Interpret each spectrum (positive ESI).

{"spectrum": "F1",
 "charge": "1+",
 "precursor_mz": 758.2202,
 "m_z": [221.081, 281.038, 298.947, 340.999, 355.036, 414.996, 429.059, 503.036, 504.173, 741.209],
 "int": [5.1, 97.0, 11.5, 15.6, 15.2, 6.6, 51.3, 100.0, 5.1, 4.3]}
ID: Reads as siloxane background ion. This scan alone may not settle the call. Eluted at 1371 s.

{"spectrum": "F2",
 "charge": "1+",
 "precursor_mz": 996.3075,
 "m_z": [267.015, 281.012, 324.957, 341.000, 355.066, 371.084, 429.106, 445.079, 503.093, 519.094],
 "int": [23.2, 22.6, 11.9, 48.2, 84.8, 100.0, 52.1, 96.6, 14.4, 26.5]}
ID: Reads as siloxane background ion. This scan alone may not settle the call. Eluted at 1379 s.

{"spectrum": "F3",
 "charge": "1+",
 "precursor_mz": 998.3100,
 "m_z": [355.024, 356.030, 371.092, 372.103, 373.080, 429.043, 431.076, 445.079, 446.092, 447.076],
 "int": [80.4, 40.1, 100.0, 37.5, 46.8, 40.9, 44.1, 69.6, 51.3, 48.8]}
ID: Reads as siloxane background ion. This scan alone may not settle the call. Eluted at 1380 s.

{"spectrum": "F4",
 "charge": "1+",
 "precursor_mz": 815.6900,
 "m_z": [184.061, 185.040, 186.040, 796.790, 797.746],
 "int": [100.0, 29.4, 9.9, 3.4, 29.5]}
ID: Best ion formula, uncertain: C47H94N2O6P+. What was isolated is the M+2 isotope of that ion. Eluted at 1386 s.

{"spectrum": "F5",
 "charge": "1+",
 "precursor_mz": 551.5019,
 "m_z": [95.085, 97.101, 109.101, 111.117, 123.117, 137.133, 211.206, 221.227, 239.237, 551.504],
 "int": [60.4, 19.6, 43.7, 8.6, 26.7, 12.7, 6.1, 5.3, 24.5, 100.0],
 "label": ["C7H11+", "C7H13+", "C8H13+", "C8H15+", "C9H15+", "C10H17+", "C14H27O+", "C16H29+", "C16H31O+", "C35H67O4+ precursor"]}
ID: Composition C35H67O4+; not identified further. Class: Glycerolipids. Eluted at 1386 s.

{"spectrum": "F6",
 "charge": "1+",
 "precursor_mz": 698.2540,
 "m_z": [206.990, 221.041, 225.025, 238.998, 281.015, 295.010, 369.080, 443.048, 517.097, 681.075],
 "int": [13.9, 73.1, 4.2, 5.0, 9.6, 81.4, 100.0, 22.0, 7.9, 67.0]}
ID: Reads as siloxane background ion. This scan alone may not settle the call. Eluted at 1388 s.

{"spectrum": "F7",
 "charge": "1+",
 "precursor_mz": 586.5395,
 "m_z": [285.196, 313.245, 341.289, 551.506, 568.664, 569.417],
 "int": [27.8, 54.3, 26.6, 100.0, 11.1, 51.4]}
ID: Composition C35H72NO5+; not identified further. Eluted at 1391 s.

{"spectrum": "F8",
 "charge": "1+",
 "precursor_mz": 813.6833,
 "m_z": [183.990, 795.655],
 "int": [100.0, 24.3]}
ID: Best ion formula, uncertain: C47H94N2O6P+. This scan alone may not settle the call. Eluted at 1393 s.

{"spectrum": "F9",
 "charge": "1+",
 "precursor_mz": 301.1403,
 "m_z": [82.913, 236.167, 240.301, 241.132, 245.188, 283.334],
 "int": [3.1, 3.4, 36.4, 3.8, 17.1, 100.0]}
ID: Composition C16H22NaO4+; not identified further. Another ion of the same compound would help confirm this. Eluted at 1394 s.

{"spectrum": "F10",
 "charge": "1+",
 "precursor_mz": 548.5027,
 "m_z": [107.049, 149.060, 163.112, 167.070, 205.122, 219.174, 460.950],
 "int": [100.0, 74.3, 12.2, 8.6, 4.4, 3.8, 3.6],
 "label": ["C7H7O+", "C9H9O2+", "C11H15O+", "C9H11O3+", "C13H17O2+", "", ""]}
ID: Likely Irganox 1076, CCCCCCCCCCCCCCCCCCOC(=O)CCc1cc(C(C)(C)C)c(O)c(C(C)(C)C)c1 or a close isomer (C35H62O3, [M+NH4]+). Class: Fatty Acyls. Eluted at 1401 s.
Possible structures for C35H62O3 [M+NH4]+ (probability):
Irganox 1076, CCCCCCCCCCCCCCCCCCOC(=O)CCc1cc(C(C)(C)C)c(O)c(C(C)(C)C)c1 (81%)
none of these (19%)

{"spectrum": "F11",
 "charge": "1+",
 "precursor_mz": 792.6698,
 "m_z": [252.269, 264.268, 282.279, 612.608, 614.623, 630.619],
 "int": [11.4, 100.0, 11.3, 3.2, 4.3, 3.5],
 "label": ["C17H34N+", "C18H34N+", "C18H36NO+", "", "C42H80NO+", ""]}
ID: Likely the lipid HexCer 42:2;O2 (C48H91NO8, [M+H-H2O]+). This scan alone may not settle the call. Eluted at 1404 s.

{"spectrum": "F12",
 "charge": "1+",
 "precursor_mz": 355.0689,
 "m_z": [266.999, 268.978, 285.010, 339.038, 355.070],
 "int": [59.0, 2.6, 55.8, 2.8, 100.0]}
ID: Reads as siloxane background ion. Eluted at 1411 s.

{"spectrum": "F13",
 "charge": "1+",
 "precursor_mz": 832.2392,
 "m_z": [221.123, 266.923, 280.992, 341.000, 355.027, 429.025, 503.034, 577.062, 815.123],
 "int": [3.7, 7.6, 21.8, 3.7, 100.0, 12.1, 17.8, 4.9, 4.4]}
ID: Reads as siloxane background ion. This scan alone may not settle the call. Eluted at 1418 s.

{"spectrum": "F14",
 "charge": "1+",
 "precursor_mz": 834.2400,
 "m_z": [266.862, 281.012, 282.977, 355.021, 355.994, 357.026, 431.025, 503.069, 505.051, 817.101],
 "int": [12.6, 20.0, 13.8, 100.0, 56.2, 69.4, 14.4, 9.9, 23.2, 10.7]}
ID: Reads as siloxane background ion. This scan alone may not settle the call. Eluted at 1418 s.

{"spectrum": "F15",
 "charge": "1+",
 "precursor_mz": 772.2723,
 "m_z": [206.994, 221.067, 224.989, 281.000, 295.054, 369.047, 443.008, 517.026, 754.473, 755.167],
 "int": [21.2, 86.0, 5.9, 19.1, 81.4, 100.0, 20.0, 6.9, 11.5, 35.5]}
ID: Reads as siloxane background ion. This scan alone may not settle the call. Eluted at 1431 s.

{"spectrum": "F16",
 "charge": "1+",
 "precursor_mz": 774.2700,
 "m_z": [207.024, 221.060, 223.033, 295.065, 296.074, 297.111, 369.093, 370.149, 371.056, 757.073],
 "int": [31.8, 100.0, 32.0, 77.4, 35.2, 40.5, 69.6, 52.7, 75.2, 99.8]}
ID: Reads as siloxane background ion. This scan alone may not settle the call. Eluted at 1433 s.

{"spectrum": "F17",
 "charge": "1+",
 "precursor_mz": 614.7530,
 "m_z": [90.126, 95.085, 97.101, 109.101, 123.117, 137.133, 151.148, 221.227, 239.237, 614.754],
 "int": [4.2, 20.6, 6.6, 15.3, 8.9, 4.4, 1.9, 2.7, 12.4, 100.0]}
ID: Small ions: 97.101 C7H13+. No formula scored well. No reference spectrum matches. Eluted at 1438 s.

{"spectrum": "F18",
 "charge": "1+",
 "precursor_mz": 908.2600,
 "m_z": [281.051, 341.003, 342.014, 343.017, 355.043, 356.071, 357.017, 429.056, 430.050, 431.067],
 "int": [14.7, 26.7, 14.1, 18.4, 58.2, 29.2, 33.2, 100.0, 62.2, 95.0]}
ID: Reads as siloxane background ion. This scan alone may not settle the call. Eluted at 1445 s.

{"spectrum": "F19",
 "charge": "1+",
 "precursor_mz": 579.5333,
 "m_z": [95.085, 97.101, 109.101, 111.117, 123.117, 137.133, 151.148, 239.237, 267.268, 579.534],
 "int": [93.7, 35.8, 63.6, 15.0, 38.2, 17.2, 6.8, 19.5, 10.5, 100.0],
 "label": ["C7H11+", "C7H13+", "C8H13+", "C8H15+", "C9H15+", "C10H17+", "C11H19+", "C16H31O+", "C18H35O+", "C37H71O4+ precursor"]}
ID: Best ion formula, uncertain: C37H71O4+. This scan alone may not settle the call. Eluted at 1447 s.

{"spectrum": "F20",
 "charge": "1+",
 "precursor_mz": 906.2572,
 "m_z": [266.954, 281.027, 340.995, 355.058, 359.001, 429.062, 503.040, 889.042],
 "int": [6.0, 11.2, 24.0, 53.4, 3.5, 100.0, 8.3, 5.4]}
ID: Reads as siloxane background ion. This scan alone may not settle the call. Eluted at 1451 s.

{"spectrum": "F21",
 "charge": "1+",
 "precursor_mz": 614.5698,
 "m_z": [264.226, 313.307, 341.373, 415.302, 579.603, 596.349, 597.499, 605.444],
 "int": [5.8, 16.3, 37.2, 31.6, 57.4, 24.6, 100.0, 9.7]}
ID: Best ion formula, uncertain: C37H76NO5+. This scan alone may not settle the call. Eluted at 1451 s.

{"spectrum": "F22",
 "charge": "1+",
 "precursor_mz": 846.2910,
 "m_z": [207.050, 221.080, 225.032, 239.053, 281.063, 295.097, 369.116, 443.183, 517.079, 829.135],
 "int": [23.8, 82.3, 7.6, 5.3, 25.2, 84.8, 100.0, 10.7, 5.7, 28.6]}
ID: Reads as siloxane background ion. This scan alone may not settle the call. Eluted at 1468 s.

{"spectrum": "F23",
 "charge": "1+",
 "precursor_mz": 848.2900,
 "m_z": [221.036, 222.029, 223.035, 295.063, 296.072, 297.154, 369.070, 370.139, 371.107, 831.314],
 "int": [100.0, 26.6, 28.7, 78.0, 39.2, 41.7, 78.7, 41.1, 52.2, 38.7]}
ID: Reads as siloxane background ion. This scan alone may not settle the call. Eluted at 1469 s.

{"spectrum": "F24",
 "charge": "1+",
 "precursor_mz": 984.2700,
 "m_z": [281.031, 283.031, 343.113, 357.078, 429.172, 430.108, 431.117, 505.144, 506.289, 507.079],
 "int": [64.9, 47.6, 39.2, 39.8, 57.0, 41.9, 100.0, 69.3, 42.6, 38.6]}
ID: Reads as siloxane background ion. This scan alone may not settle the call. Eluted at 1484 s.

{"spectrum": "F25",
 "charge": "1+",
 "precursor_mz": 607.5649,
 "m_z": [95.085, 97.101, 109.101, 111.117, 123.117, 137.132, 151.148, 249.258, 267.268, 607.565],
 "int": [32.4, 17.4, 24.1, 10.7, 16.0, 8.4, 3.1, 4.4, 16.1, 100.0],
 "label": ["C7H11+", "C7H13+", "C8H13+", "C8H15+", "C9H15+", "C10H17+", "C11H19+", "C18H33+", "C18H35O+", "C39H75O4+ precursor"]}
ID: Composition C39H75O4+; not identified further. Class: Glycerolipids. Eluted at 1497 s.

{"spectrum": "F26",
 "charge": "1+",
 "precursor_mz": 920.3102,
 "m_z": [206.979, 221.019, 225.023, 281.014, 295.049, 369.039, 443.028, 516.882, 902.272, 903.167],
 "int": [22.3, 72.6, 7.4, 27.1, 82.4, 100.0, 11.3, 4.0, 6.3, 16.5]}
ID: Reads as siloxane background ion. This scan alone may not settle the call. Eluted at 1498 s.

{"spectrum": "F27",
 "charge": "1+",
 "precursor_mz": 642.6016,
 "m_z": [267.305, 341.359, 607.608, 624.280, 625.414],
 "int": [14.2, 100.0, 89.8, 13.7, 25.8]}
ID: Composition C39H80NO5+; not identified further. This scan alone may not settle the call. Some main peaks are unassigned, so the spectrum may be mixed. Eluted at 1500 s.

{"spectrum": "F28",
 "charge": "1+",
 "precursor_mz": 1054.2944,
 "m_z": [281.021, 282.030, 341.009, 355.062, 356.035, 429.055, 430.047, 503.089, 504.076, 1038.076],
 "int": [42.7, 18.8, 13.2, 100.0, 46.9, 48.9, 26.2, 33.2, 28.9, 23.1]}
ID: Reads as siloxane background ion. This scan alone may not settle the call. Eluted at 1501 s.

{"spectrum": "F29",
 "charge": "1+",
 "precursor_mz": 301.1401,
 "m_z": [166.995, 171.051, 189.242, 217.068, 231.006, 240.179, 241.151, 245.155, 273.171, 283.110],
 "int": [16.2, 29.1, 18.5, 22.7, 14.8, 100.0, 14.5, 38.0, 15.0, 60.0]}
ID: Composition C16H22NaO4+; not identified further. Another ion of the same compound would help confirm this. Eluted at 1518 s.

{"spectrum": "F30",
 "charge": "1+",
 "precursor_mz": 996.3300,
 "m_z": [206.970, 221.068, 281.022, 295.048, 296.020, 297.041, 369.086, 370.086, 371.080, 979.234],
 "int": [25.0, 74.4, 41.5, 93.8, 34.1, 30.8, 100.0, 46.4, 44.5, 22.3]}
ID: Reads as siloxane background ion. This scan alone may not settle the call. Eluted at 1523 s.

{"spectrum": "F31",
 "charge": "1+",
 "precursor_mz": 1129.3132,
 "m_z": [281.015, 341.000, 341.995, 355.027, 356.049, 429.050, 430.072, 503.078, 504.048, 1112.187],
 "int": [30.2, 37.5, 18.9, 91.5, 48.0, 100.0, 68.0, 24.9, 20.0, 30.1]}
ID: Reads as siloxane background ion. This scan alone may not settle the call. Eluted at 1525 s.

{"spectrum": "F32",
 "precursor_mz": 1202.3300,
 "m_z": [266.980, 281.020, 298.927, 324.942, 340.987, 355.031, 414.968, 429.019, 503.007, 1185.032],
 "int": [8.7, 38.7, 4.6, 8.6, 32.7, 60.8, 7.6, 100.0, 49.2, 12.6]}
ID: Reads as siloxane background ion. This scan alone may not settle the call. Eluted at 1545 s.

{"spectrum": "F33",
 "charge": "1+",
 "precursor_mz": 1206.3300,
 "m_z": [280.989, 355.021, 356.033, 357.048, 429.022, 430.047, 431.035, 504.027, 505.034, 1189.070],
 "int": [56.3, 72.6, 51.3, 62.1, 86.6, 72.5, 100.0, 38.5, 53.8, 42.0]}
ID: Reads as siloxane background ion. This scan alone may not settle the call. Eluted at 1545 s.

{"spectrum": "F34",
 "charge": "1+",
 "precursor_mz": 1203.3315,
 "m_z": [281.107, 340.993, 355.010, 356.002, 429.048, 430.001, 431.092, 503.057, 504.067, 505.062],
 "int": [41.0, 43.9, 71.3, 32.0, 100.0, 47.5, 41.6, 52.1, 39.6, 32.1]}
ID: Reads as siloxane background ion. This scan alone may not settle the call. Eluted at 1553 s.

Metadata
Species: Homo sapiens
Mass spectrometer: LTQ Velos ETD
Sample metadata: material: cerebrospinal fluid; clinical group: reference population (no known metabolic disease); method: lipidomics LC-MS/MS positive mode
Project: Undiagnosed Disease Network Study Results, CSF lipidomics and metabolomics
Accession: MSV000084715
